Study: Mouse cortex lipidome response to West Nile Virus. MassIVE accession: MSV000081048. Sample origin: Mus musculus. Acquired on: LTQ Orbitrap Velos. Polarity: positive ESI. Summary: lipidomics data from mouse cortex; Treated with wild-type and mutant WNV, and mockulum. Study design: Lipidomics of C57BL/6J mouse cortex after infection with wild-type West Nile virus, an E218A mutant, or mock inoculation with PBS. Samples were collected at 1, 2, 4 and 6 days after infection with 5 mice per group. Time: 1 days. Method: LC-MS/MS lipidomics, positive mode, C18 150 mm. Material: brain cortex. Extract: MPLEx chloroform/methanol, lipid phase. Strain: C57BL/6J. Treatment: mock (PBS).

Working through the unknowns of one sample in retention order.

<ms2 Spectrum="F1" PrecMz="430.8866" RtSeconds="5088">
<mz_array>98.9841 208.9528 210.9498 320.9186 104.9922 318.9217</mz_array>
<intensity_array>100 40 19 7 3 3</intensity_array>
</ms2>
Likely inorganic or metal-containing ion. Confidence 0.80.

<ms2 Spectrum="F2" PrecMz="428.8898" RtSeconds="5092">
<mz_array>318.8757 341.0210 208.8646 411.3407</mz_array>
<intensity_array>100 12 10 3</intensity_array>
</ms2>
Ion formula probably C9H16Cl6O4P+. This scan alone may not settle the call. Confidence 0.77.

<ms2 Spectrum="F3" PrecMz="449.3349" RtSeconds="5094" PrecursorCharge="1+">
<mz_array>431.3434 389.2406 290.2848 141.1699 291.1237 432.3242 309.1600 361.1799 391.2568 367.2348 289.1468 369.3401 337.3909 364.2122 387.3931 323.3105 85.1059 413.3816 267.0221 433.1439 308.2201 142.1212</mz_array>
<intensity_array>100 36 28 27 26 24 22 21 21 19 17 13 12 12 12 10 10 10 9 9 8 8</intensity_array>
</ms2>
Ion formula probably C26H45N2O4+. This scan alone may not settle the call.

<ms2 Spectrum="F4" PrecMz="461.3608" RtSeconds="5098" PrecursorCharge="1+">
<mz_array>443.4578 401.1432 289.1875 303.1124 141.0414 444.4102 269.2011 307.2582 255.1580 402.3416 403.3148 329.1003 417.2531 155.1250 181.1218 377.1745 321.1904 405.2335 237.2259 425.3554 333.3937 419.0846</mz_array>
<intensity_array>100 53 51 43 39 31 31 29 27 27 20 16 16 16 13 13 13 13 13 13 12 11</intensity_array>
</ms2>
Ion formula probably C29H49O4+. This scan alone may not settle the call. Some main peaks are unassigned, so the spectrum may be mixed.

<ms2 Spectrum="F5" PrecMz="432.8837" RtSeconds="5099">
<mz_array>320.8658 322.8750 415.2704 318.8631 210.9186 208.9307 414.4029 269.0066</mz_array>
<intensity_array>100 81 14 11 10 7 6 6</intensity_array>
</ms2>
Likely inorganic or metal-containing ion. This scan alone may not settle the call. Confidence 0.78.

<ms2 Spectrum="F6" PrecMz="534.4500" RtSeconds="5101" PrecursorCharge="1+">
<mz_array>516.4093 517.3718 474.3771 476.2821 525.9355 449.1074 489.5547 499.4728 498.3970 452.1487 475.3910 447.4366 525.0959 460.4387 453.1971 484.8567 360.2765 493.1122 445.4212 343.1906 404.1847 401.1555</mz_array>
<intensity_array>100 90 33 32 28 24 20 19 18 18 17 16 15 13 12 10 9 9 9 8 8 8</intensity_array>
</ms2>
Ion formula probably C33H60NO4+. This scan alone may not settle the call. Some main peaks are unassigned, so the spectrum may be mixed.

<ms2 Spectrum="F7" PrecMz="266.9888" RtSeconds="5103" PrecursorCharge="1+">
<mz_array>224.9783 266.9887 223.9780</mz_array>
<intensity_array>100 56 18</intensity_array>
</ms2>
Likely inorganic or metal-containing ion. Confidence 0.80.

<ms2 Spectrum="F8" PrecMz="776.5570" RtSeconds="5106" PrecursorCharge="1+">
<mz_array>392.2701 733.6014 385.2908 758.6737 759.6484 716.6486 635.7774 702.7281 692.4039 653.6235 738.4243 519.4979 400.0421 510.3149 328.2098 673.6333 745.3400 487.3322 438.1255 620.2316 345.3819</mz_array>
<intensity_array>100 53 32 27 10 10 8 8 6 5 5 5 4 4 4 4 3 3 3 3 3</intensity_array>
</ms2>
Tentatively the lipid PE 40:5 (C45H80NO8P, [M+H-H2O]+).

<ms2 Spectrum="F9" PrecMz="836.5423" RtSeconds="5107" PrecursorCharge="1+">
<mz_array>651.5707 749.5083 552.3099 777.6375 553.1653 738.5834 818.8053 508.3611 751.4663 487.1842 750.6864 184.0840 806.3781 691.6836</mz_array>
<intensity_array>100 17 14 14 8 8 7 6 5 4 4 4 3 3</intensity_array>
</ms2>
Tentatively the lipid PS 40:6 (C46H78NO10P, [M+H]+). This scan alone may not settle the call. Confidence 0.63.
Peaks:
  508.3611: C29H50NO6+
  552.3099: C29H47NO7P+
  651.5707: C44H75O3+
  749.5083: C43H74O8P+ loss of C3H5NO2
  751.4663: C45H68O7P+ loss of CH11NO3

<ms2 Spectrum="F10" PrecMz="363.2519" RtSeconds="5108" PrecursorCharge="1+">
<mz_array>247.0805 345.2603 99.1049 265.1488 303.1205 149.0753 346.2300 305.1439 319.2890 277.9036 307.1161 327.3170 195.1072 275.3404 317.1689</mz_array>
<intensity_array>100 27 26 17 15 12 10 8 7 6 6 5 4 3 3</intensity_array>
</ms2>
Ion formula probably C22H35O4+. This scan alone may not settle the call. Some main peaks are unassigned, so the spectrum may be mixed.

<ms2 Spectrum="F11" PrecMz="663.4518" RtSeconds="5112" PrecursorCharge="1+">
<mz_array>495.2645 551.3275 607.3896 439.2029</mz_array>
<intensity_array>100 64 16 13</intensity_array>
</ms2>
[M+H]+ of C42H63O4P, probably Tris(2,4-di-tert-butylphenyl)phosphate, CC(C)(C)c1ccc(OP(=O)(Oc2ccc(C(C)(C)C)cc2C(C)(C)C)Oc2ccc(C(C)(C)C)cc2C(C)(C)C)c(C(C)(C)C)c1. Likely class: Organic phosphoric acids and derivatives. Confidence 0.80.
Peaks:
  439.2029: C26H32O4P+
  495.2645: C30H40O4P+
  551.3275: C34H48O4P+
  607.3896: C38H56O4P+ loss of C4H8
Ranked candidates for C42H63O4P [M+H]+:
  Tris(2,4-di-tert-butylphenyl)phosphate, CC(C)(C)c1ccc(OP(=O)(Oc2ccc(C(C)(C)C)cc2C(C)(C)C)Oc2ccc(C(C)(C)C)cc2C(C)(C)C)c(C(C)(C)C)c1: 80%
  tris(3,5-ditert-butylphenyl) phosphate, CC(C)(C)c1cc(OP(=O)(Oc2cc(C(C)(C)C)cc(C(C)(C)C)c2)Oc2cc(C(C)(C)C)cc(C(C)(C)C)c2)cc(C(C)(C)C)c1: 4%
  something else: 16%

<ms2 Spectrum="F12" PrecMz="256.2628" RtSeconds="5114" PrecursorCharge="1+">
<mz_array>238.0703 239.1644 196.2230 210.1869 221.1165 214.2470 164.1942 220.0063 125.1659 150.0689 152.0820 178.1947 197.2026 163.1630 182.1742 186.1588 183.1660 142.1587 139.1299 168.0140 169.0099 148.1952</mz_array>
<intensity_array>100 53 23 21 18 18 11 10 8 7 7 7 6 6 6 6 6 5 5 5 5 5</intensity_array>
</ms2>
Ion formula probably C16H34NO+. Some main peaks are unassigned, so the spectrum may be mixed.

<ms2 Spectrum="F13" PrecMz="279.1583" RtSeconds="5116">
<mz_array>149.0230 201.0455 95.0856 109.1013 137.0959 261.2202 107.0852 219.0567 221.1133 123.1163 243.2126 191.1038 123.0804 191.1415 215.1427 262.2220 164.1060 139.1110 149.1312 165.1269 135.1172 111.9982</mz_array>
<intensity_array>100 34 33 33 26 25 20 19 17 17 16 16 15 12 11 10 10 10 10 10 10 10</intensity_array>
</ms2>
Likely formula C16H22O4 ([M+H]+, ion C16H23O4+). Likely class: Benzene and substituted derivatives. Confidence 0.95.
Peaks:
  95.0856: C7H11+
  107.0852: C8H11+
  109.1013: C8H13+
  123.0804: C8H11O+
  123.1163: C9H15+
  135.1172: C10H15+
  137.0959: C9H13O+
  139.1110: C9H15O+
  149.0230: C8H5O3+
  165.1269: C11H17O+
  215.1427: C15H19O+ loss of CH2O2 + H2O
Ranked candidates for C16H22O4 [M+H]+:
  Dibutyl phthalate, CCCCOC(=O)c1ccccc1C(=O)OCCCC: 30%
  Diisobutyl phthalate, CC(C)COC(=O)c1ccccc1C(=O)OCC(C)C: 7%
  something else: 63%

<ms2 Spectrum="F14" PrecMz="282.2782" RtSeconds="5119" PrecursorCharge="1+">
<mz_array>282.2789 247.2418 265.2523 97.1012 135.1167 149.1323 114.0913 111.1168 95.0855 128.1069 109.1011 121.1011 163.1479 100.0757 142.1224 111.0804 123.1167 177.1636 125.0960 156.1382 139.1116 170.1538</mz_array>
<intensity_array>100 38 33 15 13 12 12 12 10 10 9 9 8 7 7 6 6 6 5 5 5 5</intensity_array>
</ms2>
Tentatively the lipid FA 18:1 amide (C18H35NO, [M+H]+). Confidence 0.53.
Peaks:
  95.0855: C7H11+
  97.1012: C7H13+
  100.0757: C5H10NO+
  109.1011: C8H13+
  111.0804: C7H11O+
  111.1168: C8H15+
  114.0913: C6H12NO+
  121.1011: C9H13+
  123.1167: C9H15+
  125.0960: C8H13O+
  128.1069: C7H14NO+
  135.1167: C10H15+
  139.1116: C9H15O+
  142.1224: C8H16NO+
  149.1323: C11H17+
  156.1382: C9H18NO+
  170.1538: C10H20NO+
  247.2418: C18H31+ loss of H2O + NH3
  265.2523: C18H33O+ loss of NH3
  282.2789: C18H36NO+ precursor

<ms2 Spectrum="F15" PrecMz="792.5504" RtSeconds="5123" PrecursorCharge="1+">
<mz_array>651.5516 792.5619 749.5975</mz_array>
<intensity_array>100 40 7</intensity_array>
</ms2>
Ion formula probably C45H79NO8P+.

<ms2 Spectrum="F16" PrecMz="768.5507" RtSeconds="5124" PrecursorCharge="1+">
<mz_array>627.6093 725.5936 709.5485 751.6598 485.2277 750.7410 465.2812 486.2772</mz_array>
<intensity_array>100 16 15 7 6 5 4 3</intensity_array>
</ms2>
Ion formula probably C43H79NO8P+. This scan alone may not settle the call. Some main peaks are unassigned, so the spectrum may be mixed.

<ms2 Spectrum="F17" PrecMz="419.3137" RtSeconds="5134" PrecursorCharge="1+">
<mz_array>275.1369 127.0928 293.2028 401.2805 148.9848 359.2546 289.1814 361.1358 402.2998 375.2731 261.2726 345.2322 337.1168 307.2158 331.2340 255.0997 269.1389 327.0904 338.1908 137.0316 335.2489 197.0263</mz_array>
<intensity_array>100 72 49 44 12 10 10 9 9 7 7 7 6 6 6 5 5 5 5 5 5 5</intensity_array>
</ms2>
Ion formula probably C26H43O4+. This scan alone may not settle the call. Some main peaks are unassigned, so the spectrum may be mixed.

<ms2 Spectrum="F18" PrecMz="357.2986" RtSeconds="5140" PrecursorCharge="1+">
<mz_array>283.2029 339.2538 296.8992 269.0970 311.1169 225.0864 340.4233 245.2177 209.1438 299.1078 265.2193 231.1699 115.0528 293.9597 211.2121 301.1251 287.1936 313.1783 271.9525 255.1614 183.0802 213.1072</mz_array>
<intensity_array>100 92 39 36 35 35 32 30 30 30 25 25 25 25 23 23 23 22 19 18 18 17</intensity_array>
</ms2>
Ion formula probably C21H41O4+. This scan alone may not settle the call. Some main peaks are unassigned, so the spectrum may be mixed.

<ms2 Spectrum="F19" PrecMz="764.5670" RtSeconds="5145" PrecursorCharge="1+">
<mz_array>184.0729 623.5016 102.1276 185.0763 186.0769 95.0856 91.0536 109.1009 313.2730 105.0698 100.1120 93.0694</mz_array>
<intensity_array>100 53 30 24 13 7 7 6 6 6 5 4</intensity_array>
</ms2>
Low-mass fragments fit 109.1009 C8H13+, 105.0698 C8H9+, 102.1276 C6H16N+, 100.1120 C6H14N+, 95.0856 C7H11+, 91.0536 C7H7+. No formula scored well. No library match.

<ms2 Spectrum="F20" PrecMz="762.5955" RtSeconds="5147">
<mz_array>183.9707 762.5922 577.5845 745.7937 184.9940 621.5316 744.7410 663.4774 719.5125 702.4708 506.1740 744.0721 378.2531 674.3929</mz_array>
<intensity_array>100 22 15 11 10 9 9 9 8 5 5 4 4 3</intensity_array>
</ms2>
Ion formula probably C42H85NO8P+. This scan alone may not settle the call. Some main peaks are unassigned, so the spectrum may be mixed.

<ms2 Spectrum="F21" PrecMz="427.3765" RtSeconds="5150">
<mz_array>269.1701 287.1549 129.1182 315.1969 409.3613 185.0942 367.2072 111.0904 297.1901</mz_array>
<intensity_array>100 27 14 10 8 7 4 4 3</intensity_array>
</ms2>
Composition C26H51O4+; not identified further. This scan alone may not settle the call. Some main peaks are unassigned, so the spectrum may be mixed.

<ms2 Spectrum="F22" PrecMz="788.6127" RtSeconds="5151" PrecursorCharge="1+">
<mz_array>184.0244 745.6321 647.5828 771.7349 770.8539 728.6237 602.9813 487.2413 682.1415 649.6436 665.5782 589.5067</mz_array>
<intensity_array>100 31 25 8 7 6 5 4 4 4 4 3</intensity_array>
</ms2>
Ion formula probably C44H87NO8P+. Likely class: Glycerophospholipids. Confidence 0.64.
Peaks:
  184.0244: C7H6NO5+
